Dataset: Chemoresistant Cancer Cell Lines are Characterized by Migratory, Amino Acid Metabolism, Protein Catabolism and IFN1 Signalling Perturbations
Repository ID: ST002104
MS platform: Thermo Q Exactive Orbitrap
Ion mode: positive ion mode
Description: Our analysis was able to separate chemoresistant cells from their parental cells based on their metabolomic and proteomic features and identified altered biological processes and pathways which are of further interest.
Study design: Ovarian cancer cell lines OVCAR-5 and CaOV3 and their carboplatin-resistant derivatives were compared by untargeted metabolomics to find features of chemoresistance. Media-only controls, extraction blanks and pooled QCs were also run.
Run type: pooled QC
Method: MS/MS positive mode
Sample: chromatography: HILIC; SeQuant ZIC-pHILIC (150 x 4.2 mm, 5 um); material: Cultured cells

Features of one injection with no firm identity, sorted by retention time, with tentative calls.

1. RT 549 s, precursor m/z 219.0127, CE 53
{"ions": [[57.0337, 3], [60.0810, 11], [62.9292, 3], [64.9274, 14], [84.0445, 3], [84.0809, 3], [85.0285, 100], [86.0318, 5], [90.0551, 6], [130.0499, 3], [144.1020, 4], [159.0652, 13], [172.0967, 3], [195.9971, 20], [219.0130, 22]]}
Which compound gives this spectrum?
By mass alone: 85.0285 C4H5O2+. Possible markers: 85.0285 (the acylcarnitine marker). No confident formula. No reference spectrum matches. The spectrum may be mixed.

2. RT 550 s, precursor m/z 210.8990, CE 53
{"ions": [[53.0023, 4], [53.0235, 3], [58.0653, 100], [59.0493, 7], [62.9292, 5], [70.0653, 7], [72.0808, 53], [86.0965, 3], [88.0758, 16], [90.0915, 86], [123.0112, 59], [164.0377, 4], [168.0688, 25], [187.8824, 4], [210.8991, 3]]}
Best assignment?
No confident formula. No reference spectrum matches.

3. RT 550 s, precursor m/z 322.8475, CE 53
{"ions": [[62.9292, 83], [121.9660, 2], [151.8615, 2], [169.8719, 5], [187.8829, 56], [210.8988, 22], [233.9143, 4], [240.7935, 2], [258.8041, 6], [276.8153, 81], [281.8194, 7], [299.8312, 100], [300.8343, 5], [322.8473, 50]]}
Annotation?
Reads as inorganic or metal-containing ion.

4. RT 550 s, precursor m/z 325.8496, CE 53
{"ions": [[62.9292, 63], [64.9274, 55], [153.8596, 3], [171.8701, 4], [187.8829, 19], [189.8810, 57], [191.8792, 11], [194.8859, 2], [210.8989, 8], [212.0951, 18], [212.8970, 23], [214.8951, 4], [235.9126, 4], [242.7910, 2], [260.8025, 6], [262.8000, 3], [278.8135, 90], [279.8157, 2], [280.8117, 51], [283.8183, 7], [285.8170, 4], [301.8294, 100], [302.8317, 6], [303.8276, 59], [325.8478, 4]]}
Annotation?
Reads as inorganic or metal-containing ion. The spectrum may be mixed.

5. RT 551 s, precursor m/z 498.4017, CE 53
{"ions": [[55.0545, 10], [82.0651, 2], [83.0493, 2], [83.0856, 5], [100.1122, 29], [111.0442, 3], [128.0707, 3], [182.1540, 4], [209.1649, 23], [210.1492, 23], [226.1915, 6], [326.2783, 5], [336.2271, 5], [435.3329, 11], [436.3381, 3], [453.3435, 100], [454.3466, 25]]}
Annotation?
Losses from the precursor: C2H7N to 453.3435. By mass alone: 100.1122 C6H14N+, 55.0545 C4H7+. No confident formula. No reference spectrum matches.

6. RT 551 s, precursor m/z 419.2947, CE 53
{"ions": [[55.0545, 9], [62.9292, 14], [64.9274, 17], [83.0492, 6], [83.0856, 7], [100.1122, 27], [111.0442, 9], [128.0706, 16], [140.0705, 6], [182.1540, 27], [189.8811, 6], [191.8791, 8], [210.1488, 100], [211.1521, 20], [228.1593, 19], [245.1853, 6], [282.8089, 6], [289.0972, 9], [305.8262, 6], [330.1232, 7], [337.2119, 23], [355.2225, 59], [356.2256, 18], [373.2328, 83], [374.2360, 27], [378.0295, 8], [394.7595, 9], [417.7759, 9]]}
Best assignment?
The ion at 210.1488 would be the monomer if this is a proton-bound dimer. By mass alone: 140.0705 C7H10NO2+, 128.0706 C6H10NO2+, 111.0442 C6H7O2+, 100.1122 C6H14N+, 83.0856 C6H11+, 83.0492 C5H7O+, 55.0545 C4H7+. No confident formula. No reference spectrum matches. The spectrum may be mixed.

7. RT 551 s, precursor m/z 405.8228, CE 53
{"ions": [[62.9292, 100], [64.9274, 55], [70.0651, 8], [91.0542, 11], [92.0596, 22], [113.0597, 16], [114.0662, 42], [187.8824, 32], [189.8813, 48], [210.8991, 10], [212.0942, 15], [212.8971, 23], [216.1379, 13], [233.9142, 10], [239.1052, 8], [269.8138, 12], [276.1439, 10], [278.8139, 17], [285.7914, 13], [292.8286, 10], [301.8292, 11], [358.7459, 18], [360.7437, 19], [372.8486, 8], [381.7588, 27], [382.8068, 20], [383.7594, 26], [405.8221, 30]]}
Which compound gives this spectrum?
Reads as inorganic or metal-containing ion.

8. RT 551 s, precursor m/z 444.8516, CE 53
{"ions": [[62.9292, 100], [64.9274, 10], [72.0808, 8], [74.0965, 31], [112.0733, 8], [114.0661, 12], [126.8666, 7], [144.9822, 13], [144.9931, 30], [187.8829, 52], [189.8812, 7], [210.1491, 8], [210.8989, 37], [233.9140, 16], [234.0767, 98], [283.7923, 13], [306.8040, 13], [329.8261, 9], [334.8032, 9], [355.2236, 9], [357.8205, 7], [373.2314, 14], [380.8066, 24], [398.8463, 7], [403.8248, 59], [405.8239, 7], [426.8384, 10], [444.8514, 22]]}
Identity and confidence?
Reads as inorganic or metal-containing ion.

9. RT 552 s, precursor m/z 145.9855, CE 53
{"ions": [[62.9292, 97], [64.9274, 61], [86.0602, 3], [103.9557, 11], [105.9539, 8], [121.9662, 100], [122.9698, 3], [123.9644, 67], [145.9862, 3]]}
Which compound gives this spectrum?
Reads as inorganic or metal-containing ion.

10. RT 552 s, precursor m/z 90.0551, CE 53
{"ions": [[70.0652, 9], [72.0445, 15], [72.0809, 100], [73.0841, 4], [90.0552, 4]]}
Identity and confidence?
Ion formula C3H8NO2+; adduct and structure open. Some main peaks are unassigned, so the spectrum may be mixed. The spectrum may be mixed.

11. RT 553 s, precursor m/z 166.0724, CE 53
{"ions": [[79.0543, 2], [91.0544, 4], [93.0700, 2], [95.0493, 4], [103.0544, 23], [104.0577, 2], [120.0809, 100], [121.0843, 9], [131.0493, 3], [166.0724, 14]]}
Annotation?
Tentative composition C6H8N5O+. The call may need more than this one scan. Some main peaks are unassigned, so the spectrum may be mixed. The spectrum may be mixed.

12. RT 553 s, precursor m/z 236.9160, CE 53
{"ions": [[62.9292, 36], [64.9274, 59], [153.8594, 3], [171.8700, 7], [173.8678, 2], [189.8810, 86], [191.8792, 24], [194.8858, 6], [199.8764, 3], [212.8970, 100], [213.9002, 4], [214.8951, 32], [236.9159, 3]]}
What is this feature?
Reads as inorganic or metal-containing ion.

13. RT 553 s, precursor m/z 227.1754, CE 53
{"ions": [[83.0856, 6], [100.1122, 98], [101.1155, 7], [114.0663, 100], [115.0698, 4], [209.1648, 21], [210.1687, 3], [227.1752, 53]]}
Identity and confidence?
Tentative composition C12H23N2O2+.
Fragment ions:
- 227.1752: C12H23N2O2+ precursor
- 209.1648: C12H21N2O+
- 100.1122: C6H14N+
- 83.0856: C6H11+

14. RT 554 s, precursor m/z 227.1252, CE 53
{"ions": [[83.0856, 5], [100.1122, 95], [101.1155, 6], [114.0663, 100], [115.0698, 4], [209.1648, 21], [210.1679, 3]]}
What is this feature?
Tentative composition C8H15N6O2+. The call may need more than this one scan. The spectrum may be mixed.
Fragment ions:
- 114.0663: C4H8N3O+

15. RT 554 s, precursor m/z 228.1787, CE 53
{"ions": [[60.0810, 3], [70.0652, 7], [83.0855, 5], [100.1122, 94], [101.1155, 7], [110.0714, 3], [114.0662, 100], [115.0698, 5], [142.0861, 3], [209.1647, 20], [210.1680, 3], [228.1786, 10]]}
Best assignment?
Tentative composition C12H23N2O2+. The selected precursor is its M+1 isotope peak. The spectrum may be mixed.

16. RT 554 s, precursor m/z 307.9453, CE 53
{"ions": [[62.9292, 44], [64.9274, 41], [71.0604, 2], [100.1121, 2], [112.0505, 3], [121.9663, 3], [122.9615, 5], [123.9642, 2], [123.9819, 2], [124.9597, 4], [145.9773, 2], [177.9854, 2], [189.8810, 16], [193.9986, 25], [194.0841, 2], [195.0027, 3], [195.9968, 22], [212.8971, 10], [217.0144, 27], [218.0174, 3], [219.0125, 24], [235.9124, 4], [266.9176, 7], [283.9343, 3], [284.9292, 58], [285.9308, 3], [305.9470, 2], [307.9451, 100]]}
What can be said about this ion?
Reads as inorganic or metal-containing ion.

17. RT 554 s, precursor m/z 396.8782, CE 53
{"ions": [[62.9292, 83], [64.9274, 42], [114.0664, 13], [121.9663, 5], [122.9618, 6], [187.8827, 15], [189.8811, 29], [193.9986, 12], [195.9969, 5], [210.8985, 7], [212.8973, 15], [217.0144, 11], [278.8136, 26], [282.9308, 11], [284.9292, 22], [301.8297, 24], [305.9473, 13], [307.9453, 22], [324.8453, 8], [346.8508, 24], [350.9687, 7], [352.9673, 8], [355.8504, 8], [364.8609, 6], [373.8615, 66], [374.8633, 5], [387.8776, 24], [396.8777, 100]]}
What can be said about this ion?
Reads as inorganic or metal-containing ion.

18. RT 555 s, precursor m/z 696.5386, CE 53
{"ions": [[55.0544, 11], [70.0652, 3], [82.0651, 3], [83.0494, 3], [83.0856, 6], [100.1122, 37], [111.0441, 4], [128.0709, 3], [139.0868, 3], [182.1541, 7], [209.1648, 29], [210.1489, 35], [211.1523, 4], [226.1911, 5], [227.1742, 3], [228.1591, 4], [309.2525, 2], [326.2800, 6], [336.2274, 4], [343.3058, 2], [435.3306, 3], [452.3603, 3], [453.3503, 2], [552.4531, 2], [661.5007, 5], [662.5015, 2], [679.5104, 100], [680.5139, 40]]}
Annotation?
Tentatively O=C1CCCCC(=O)NCCCCCCNC(=O)CCCCC(=O)NCCCCCCNC(=O)CCCCC(=O)NCCCCCCN1 or a related isomer (C36H66N6O6, [M+NH4]+).
Fragment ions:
- 679.5104: C36H67N6O6+
- 661.5007: C36H65N6O5+
- 326.2800: C18H36N3O2+
- 226.1911: C12H24N3O+
- 210.1489: C12H20NO2+
- 209.1648: C12H21N2O+
- 182.1541: C11H20NO+
- 100.1122: C6H14N+
- 83.0856: C6H11+
- 55.0544: C4H7+
Chance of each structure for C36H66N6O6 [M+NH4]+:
- O=C1CCCCC(=O)NCCCCCCNC(=O)CCCCC(=O)NCCCCCCNC(=O)CCCCC(=O)NCCCCCCN1 0.36
- other 0.64

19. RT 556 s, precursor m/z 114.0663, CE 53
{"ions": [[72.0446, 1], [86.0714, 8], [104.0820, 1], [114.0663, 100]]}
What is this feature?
Ion C4H8N3O+, likely [M+H]+ of C4H7N3O; structure open.
Fragment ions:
- 114.0663: C4H8N3O+ precursor
- 86.0714: C3H8N3+
- 72.0446: C3H6NO+
Chance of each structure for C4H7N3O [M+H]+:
- Creatinine, CN1CC(=O)NC1=N 0.27
- other 0.73
